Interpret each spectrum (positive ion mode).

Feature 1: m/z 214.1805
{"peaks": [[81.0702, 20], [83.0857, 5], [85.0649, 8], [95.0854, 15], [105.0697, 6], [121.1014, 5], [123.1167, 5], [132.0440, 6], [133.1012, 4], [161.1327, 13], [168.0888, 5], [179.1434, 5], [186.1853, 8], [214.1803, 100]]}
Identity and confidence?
Ion C12H24NO2+, likely [M+H]+ of C12H23NO2; structure open. Confidence 0.84. Eluted at 3.6 min.
Peak formulas, by exact mass: 81.0702 C6H9+; 83.0857 C6H11+; 85.0649 C5H9O+; 95.0854 C7H11+; 105.0697 C8H9+; 121.1014 C9H13+ loss of C3H11NO2; 123.1167 C9H15+ loss of C3H9NO2; 133.1012 C10H13+ loss of C2H11NO2; 161.1327 C12H17+ loss of 2 H2O + NH3; 179.1434 C12H19O+ loss of H2O + NH3; 186.1853 C11H24NO+ loss of CO; 214.1803 C12H24NO2+ (precursor)

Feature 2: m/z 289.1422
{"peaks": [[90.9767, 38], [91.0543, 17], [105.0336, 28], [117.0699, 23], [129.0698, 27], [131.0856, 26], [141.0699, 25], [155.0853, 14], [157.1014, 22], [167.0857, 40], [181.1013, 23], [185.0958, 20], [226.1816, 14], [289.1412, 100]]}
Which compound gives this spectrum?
Best ion formula, uncertain: C17H21O4+. Confidence 0.87. Eluted at 3.6 min.
Peak formulas, by exact mass: 91.0543 C7H7+; 105.0336 C7H5O+; 117.0699 C9H9+; 129.0698 C10H9+; 131.0856 C10H11+; 141.0699 C11H9+; 155.0853 C12H11+; 157.1014 C12H13+; 167.0857 C13H11+; 181.1013 C14H13+; 185.0958 C13H13O+; 289.1412 C17H21O4+ (precursor)

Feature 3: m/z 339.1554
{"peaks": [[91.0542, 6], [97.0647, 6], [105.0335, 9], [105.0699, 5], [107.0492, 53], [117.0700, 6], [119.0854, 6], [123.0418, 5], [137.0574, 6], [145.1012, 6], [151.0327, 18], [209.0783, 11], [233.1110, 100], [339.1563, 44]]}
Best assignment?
Ion C20H23N2OS+, likely [M+H]+ of C20H22N2OS; structure open. Confidence 0.89. Eluted at 3.6 min.
Peak formulas, by exact mass: 91.0542 C7H7+; 97.0647 C6H9O+; 105.0335 C7H5O+; 105.0699 C8H9+; 107.0492 C7H7O+; 117.0700 C9H9+; 119.0854 C9H11+; 145.1012 C11H13+; 151.0327 C7H7N2S+; 233.1110 C13H17N2S+; 339.1563 C20H23N2OS+ (precursor)

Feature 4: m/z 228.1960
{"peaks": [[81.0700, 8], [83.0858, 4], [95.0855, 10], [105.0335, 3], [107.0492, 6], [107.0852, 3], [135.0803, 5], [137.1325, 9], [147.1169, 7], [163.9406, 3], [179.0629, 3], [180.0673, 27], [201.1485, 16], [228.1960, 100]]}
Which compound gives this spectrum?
Best ion formula, uncertain: C13H26NO2+. This scan alone may not settle the call. Eluted at 3.7 min.

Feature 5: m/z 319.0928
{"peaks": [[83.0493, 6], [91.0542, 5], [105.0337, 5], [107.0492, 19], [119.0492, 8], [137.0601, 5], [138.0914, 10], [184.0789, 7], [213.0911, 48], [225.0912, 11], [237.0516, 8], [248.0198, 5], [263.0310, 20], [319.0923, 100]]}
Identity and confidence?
Ion C16H19N2OS2+, likely [M+H]+ of C16H18N2OS2; structure open. Likely class: Benzothiazoles. This scan alone may not settle the call. Confidence 0.91. Eluted at 3.7 min.
Peak formulas, by exact mass: 83.0493 C5H7O+; 91.0542 C7H7+; 105.0337 C7H5O+; 107.0492 C7H7O+; 119.0492 C8H7O+; 138.0914 C8H12NO+; 184.0789 C9H14NOS+; 237.0516 C11H13N2S2+ loss of C5H6O; 248.0198 C12H10NOS2+ loss of C4H9N; 263.0310 C12H11N2OS2+ loss of C4H8; 319.0923 C16H19N2OS2+ (precursor)

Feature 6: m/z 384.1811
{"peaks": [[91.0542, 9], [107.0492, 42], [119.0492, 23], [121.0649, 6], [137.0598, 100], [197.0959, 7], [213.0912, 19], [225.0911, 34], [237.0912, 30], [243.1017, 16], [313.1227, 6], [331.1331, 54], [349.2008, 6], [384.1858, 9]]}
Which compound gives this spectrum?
[M+NH4]+ of C22H22O5; a weak lead is 2,6-bis[[2-hydroxy-3-(hydroxymethyl)phenyl]methyl]phenol, OCc1cccc(Cc2cccc(Cc3cccc(CO)c3O)c2O)c1O or something close to it. Confidence 0.51. Eluted at 3.7 min.
Peak formulas, by exact mass: 91.0542 C7H7+; 107.0492 C7H7O+; 119.0492 C8H7O+; 121.0649 C8H9O+; 137.0598 C8H9O2+; 197.0959 C14H13O+; 213.0912 C14H13O2+; 225.0911 C15H13O2+; 237.0912 C16H13O2+; 243.1017 C15H15O3+; 313.1227 C22H17O2+ loss of H9NO3; 331.1331 C22H19O3+ loss of 2 H2O + NH3
Chance of each structure for C22H22O5 [M+NH4]+: 27% 2,6-bis[[2-hydroxy-3-(hydroxymethyl)phenyl]methyl]phenol, OCc1cccc(Cc2cccc(Cc3cccc(CO)c3O)c2O)c1O; 73% something else

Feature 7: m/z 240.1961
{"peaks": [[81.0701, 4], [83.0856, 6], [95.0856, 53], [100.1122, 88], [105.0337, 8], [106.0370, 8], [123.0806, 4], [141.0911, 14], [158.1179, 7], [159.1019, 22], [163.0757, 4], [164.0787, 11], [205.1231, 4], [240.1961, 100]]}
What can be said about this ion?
Best ion formula, uncertain: C14H26NO2+. Confidence 0.88. Eluted at 3.7 min.
Peak formulas, by exact mass: 81.0701 C6H9+; 83.0856 C6H11+; 95.0856 C7H11+; 100.1122 C6H14N+; 105.0337 C7H5O+; 123.0806 C8H11O+; 141.0911 C8H13O2+ loss of C6H13N; 158.1179 C8H16NO2+ loss of C6H10; 240.1961 C14H26NO2+ (precursor)

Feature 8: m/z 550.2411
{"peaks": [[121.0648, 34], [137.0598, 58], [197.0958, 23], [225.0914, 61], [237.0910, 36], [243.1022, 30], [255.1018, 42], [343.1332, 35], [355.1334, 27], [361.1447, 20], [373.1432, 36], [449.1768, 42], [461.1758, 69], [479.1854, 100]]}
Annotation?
[M+NH4]+ of C31H32O8; a weak lead is OCc1cc(Cc2cc(Cc3cc(CO)c(O)c(Cc4cccc(CO)c4O)c3)cc(CO)c2O)ccc1O or something close to it. Confidence 0.51. Eluted at 3.7 min.
Peak formulas, by exact mass: 121.0648 C8H9O+; 137.0598 C8H9O2+; 197.0958 C14H13O+; 225.0914 C15H13O2+; 237.0910 C16H13O2+; 243.1022 C15H15O3+; 255.1018 C16H15O3+; 343.1332 C23H19O3+; 355.1334 C24H19O3+; 361.1447 C23H21O4+; 373.1432 C24H21O4+; 449.1768 C30H25O4+; 461.1758 C31H25O4+ loss of H11NO4; 479.1854 C31H27O5+ loss of H9NO3

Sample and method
Species: Marinobacter
Instrument: Q Exactive
Preparation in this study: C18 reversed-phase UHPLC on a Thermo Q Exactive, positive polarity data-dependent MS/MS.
Data set: Bacterial inhibitory zone exp 20190118
